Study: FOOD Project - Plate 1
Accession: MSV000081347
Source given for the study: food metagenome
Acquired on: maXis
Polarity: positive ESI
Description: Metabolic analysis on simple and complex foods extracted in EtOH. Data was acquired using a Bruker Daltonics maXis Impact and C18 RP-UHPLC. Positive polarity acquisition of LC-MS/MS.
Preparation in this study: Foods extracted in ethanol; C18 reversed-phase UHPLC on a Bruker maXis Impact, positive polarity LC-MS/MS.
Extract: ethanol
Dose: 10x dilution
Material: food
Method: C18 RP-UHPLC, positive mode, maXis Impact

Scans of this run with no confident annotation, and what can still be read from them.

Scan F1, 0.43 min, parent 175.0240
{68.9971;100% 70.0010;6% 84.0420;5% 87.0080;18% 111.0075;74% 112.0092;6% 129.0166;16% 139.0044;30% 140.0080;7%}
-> Ion formula C6H7O6+; adduct and structure open. Likely class: Carboxylic acids and derivatives. (p = 1.00).
Assigned peaks: 111.0075 C5H3O3+; 87.0080 C3H3O3+; 68.9971 C3HO2+
Ranked candidates: Citric acid, O=C(O)CC(O)(CC(=O)O)C(=O)O as [M+H-H2O]+ (30%); Aconitic acid, O=C(O)C=C(CC(=O)O)C(=O)O as [M+H]+ (11%); 3,4-dihydroxyhexa-2,4-dienedioic acid, O=C(O)C=C(O)C(O)=CC(=O)O as [M+H]+ (5%); something else (54%)

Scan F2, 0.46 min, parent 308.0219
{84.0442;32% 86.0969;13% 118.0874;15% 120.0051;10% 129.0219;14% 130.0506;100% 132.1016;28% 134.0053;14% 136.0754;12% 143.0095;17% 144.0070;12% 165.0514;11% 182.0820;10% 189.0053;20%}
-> Fragments with one fitting formula: 86.0969 C5H12N+, 84.0442 C4H6NO+. Often a marker: 84.0442 (glutamate or glutamine fragment); isomers are possible.

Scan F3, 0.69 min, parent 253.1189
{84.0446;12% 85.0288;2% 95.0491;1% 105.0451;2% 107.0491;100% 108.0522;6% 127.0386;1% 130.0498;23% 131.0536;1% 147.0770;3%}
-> Tentatively NC(CCC(=O)NCc1ccccc1O)C(=O)O or a related isomer (C12H16N2O4, [M+H]+). Likely class: Carboxylic acids and derivatives. (p = 0.51).
Assigned peaks: 130.0498 C5H8NO3+; 107.0491 C7H7O+; 84.0446 C4H6NO+
Ranked candidates for C12H16N2O4 [M+H]+: NC(CCC(=O)NCc1ccc(O)cc1)C(=O)O (30%); NC(CCC(=O)NCc1ccccc1O)C(=O)O (7%); something else (63%)

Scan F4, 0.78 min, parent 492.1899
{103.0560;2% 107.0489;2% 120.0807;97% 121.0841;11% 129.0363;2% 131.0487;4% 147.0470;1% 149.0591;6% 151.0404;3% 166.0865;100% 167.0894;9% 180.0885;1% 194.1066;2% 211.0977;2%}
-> Fragments with one fitting formula: 166.0865 C9H12NO2+, 120.0807 C8H10N+. Often a marker: 120.0807 (phenylalanine immonium); isomers are possible.

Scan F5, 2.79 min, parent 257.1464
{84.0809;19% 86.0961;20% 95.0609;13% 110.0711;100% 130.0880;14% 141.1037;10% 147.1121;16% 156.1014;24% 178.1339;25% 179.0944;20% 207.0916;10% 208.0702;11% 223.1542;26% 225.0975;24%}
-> Fragments with one fitting formula: 110.0711 C5H8N3+, 86.0961 C5H12N+, 84.0809 C5H10N+. Often a marker: 110.0711 (histidine immonium), 86.0961 (leucine or isoleucine immonium), 84.0809 (lysine or pipecolate immonium); isomers are possible.

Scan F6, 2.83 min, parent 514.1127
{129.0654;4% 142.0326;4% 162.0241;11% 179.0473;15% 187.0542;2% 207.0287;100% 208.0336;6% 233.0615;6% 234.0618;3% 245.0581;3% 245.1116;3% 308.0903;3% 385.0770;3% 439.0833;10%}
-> Best ion formula, uncertain: C20H24N3O11S+. (p = 0.66).
Assigned peaks: 233.0615 C4H13N2O9+; 207.0287 C10H7O5+; 162.0241 C8H6N2S+•

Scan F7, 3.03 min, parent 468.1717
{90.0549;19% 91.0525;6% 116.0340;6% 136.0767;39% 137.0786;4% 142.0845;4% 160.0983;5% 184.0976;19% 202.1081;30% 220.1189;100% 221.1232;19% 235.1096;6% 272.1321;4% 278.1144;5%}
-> Fragments with one fitting formula: 116.0340 C4H6NO3+, 90.0549 C3H8NO2+.

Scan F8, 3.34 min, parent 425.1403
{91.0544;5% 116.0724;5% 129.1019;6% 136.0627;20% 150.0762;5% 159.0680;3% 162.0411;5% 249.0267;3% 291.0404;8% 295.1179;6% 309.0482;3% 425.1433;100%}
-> Fragments with one fitting formula: 162.0411 C6H4N5O+, 150.0762 C5H12NO4+, 129.1019 C6H13N2O+, 91.0544 C7H7+. Often a marker: 91.0544 (benzyl or tropylium); isomers are possible.
